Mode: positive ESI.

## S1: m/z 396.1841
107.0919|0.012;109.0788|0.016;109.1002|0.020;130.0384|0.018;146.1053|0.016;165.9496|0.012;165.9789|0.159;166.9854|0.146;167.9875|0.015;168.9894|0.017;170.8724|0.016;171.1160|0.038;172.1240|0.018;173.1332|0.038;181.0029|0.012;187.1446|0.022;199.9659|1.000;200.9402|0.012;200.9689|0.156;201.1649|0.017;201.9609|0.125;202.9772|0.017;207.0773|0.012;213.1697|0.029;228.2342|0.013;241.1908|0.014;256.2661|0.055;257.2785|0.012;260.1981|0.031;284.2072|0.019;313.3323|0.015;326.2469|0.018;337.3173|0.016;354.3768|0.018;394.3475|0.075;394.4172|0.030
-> Tentative composition C21H34NS3+. A better scan would help confirm this. Some main peaks are unassigned, so the spectrum may be mixed. Retention 549 s.

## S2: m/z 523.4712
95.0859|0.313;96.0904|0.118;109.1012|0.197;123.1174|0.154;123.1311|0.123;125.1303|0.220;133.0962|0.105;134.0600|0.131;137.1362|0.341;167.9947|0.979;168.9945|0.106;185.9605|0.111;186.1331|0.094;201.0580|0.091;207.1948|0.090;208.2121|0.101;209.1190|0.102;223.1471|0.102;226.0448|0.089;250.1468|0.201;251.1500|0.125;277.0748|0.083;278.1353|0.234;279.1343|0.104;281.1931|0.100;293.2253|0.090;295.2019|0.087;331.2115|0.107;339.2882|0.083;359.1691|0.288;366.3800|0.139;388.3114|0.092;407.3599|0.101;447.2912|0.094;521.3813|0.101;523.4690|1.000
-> Small ions: 133.0962 C5H13N2O2+, 123.1174 C9H15+, 109.1012 C8H13+, 95.0859 C7H11+. No confident formula. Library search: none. Retention 533 s.

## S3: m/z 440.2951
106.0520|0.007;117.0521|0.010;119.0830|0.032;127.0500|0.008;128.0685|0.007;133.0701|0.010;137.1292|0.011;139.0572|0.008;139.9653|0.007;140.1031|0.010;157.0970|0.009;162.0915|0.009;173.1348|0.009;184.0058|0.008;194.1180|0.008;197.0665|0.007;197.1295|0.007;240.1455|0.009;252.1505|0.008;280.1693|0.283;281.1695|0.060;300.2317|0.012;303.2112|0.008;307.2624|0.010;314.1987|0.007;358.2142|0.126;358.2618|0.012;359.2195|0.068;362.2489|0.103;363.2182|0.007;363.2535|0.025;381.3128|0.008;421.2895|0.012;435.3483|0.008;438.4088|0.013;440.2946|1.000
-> [M+H]+ of C31H37NO; best candidate, uncertain: CC(C)(c1ccccc1)c1cc(C=NC2CCCCC2)c(O)c(C(C)(C)c2ccccc2)c1. Likely class: Benzene and substituted derivatives. (p = 0.52). Retention 513 s.
Candidates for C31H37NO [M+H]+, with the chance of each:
- CC(C)(c1ccccc1)c1cc(C=NC2CCCCC2)c(O)c(C(C)(C)c2ccccc2)c1: 52%
- not listed: 48%
Fragment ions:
- m/z 280.1693 C19H22NO+ (loss of C12H16)
- m/z 300.2317 C20H30NO+ (loss of C11H8)
- m/z 358.2142 C25H28NO+ (loss of C6H10)
- m/z 362.2489 C25H32NO+ (loss of C6H6)
- m/z 440.2946 C31H38NO+ precursor

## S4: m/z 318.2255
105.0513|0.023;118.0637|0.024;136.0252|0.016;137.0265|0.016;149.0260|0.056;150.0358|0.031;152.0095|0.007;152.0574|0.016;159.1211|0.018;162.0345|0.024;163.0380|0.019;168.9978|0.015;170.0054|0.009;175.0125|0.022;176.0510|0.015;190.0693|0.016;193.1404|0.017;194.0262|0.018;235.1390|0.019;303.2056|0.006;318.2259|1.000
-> Formula candidates: C20H32NS+ (score 0.12, explains 59%). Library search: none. Retention 532 s.

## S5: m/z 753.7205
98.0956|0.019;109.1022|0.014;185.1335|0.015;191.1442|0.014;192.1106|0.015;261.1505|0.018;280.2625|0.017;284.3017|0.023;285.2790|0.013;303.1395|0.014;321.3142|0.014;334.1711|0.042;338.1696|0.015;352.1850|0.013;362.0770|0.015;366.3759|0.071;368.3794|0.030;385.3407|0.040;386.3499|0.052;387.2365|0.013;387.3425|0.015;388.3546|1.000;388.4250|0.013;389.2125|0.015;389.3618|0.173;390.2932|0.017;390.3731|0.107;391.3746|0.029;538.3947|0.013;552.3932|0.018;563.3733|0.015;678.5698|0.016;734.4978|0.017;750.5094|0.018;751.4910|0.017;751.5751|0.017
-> Tentative composition C48H94N2NaO2+. (p = 0.54). Retention 530 s.
Fragment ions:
- m/z 385.3407 C25H46NaO+

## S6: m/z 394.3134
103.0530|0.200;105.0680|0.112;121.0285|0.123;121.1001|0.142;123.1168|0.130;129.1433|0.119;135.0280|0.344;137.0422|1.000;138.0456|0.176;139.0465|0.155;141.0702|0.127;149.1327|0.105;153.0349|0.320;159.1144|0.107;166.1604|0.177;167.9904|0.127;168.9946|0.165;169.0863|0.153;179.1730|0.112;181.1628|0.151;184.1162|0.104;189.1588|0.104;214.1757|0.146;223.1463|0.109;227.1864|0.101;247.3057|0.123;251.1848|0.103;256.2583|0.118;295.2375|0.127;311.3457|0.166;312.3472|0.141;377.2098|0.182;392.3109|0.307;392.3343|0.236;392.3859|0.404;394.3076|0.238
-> Small ions: 149.1327 C11H17+, 141.0702 C11H9+, 123.1168 C9H15+. No confident formula. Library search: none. Retention 530 s.

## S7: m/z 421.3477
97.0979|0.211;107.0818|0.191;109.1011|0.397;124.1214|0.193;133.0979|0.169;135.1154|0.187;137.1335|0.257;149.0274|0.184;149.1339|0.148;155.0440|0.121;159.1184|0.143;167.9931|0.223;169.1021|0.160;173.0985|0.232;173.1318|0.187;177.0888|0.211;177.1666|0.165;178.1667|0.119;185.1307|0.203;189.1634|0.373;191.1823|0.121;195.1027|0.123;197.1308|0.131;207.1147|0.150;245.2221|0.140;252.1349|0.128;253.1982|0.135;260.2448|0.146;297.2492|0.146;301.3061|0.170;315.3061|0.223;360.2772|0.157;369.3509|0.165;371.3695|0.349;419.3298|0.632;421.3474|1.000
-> Small ions: 137.1335 C10H17+, 109.1011 C8H13+. Formula candidates: C30H45O+ (score 0.35, explains 49%). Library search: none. Retention 538 s.

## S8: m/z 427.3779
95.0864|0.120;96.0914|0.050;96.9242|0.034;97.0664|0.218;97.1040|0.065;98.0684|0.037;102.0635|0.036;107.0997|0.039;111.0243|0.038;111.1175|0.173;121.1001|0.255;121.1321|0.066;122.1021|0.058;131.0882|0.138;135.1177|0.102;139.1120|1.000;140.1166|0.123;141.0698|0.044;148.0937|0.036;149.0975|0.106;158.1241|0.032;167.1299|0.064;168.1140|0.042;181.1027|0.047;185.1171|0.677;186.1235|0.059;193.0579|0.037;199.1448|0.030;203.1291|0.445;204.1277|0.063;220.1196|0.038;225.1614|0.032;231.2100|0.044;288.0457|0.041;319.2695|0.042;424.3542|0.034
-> Likely formula C26H50O4 ([M+H]+, ion C26H51O4+). (p = 0.81). Retention 551 s.
Fragment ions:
- m/z 95.0864 C7H11+
- m/z 111.1175 C8H15+
- m/z 121.1001 C9H13+
- m/z 135.1177 C10H15+
- m/z 139.1120 C9H15O+
- m/z 185.1171 C10H17O3+
- m/z 231.2100 C17H27+ (loss of C9H24O4)

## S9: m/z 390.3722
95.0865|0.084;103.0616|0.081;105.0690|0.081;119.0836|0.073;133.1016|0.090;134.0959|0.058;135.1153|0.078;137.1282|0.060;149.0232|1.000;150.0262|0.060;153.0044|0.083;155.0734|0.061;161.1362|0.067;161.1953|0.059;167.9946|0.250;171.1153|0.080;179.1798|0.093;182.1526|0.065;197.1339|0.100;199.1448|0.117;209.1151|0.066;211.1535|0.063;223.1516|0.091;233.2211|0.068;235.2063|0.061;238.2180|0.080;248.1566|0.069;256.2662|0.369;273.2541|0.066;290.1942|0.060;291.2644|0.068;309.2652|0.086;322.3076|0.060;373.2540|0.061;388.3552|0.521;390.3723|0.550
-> Tentative composition C26H48NO+. A better scan would help confirm this. Some main peaks are unassigned, so the spectrum may be mixed. Retention 517 s.

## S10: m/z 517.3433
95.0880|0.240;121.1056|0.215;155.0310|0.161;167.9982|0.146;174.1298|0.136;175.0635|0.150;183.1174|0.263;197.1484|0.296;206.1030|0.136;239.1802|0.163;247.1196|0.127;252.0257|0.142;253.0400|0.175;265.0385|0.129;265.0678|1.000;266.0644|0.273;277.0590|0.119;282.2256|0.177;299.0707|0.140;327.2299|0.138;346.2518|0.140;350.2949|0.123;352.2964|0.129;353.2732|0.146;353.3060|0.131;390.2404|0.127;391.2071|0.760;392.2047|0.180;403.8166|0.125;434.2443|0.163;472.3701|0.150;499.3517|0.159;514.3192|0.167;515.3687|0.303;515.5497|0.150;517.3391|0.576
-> Tentative composition C31H50O4P+. A better scan would help confirm this. Some main peaks are unassigned, so the spectrum may be mixed. Retention 546 s.

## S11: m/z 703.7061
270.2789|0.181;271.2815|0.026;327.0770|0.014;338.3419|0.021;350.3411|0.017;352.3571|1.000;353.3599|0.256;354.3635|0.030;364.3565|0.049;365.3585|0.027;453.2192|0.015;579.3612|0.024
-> Tentative composition C46H91N2O2+. Another ion of the same compound would help confirm this. (p = 0.66). Retention 515 s.
Fragment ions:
- m/z 270.2789 C17H36NO+
- m/z 352.3571 C23H46NO+
- m/z 364.3565 C24H46NO+

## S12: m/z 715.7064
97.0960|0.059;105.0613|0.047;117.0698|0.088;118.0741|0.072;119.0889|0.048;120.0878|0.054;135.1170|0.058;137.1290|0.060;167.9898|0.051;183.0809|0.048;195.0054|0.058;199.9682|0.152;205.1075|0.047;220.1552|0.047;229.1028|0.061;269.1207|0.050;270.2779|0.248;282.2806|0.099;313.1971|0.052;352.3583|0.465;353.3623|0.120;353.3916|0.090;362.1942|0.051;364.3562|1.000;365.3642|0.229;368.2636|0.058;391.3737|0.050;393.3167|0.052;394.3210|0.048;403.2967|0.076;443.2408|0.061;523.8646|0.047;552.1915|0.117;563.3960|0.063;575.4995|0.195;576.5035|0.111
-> Formula candidates: C47H91N2O2+ (score 0.55, explains 52%). If C47H91N2O2+: fragment formulas: 364.3562 C24H46NO+, 352.3583 C23H46NO+, 282.2806 C18H36NO+, 270.2779 C17H36NO+, 135.1170 C10H15+, 117.0698 C9H9+. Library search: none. Retention 516 s.

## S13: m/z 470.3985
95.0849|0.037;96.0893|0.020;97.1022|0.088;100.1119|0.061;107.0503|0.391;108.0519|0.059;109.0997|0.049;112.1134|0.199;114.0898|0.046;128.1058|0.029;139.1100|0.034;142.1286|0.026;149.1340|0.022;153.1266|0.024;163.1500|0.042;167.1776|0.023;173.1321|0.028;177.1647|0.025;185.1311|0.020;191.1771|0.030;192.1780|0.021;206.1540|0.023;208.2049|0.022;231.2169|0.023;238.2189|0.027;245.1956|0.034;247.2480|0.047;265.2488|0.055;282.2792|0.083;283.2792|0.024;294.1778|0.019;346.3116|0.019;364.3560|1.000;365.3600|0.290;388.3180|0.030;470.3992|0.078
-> Tentative composition C31H52NO2+. Another ion of the same compound would help confirm this. (p = 0.52). Retention 549 s.
Fragment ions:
- m/z 97.1022 C7H13+
- m/z 100.1119 C6H14N+
- m/z 107.0503 C7H7O+
- m/z 109.0997 C8H13+
- m/z 114.0898 C6H12NO+
- m/z 282.2792 C18H36NO+ (loss of C13H16O)
- m/z 364.3560 C24H46NO+ (loss of C7H6O)
- m/z 470.3992 C31H52NO2+ precursor

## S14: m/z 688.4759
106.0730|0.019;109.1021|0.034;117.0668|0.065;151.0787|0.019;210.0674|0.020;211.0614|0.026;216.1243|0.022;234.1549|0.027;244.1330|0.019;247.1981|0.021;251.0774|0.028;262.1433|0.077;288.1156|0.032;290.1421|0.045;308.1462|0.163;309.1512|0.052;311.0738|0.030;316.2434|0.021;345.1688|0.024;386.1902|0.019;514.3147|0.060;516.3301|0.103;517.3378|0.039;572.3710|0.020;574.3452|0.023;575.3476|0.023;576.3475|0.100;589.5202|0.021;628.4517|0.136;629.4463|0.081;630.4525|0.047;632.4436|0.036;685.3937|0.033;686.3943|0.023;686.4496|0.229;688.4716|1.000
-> Losses from the precursor: C2H4O2 to 628.4517. Small ions: 109.1021 C8H13+. No confident formula. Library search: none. Retention 531 s.

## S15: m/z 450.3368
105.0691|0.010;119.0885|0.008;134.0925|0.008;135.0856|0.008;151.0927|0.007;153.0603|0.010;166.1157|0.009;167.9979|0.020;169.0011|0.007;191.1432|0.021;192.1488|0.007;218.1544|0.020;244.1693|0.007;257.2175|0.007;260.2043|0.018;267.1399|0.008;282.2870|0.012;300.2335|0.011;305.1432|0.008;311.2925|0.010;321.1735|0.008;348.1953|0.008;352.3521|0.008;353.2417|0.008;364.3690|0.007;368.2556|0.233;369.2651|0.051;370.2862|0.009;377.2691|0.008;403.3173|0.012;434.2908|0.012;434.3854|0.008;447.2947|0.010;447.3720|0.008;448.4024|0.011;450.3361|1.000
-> Formula candidates: C30H44NO2+ (score 0.66, explains 56%). Top candidate: [M+H]+ of C30H43NO2. If C30H44NO2+: fragment formulas: 368.2556 C24H34NO2+, 311.2925 C20H39O2+, 300.2335 C20H30NO+, 218.1544 C14H20NO+, 191.1432 C13H19O+, 105.0691 C8H9+. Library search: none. Retention 514 s.

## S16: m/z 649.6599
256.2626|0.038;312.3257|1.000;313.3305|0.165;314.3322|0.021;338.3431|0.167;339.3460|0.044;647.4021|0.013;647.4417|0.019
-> Tentative composition C42H85N2O2+. Likely class: Fatty Acyls. (p = 0.71). Retention 512 s.
Fragment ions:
- m/z 312.3257 C20H42NO+
- m/z 338.3431 C22H44NO+

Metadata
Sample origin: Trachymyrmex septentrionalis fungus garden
Mass spectrometer: maXis
Sample: material: fungus garden; extract: DCM:MeOH 2:1; method: C18 UHPLC, maXis Q-TOF ESI
Dataset: 20180213 NSF FGA metadata MassIVE
Keywords: Fungus-growing Ants, Trachymyrmex septentrionalis
Accession: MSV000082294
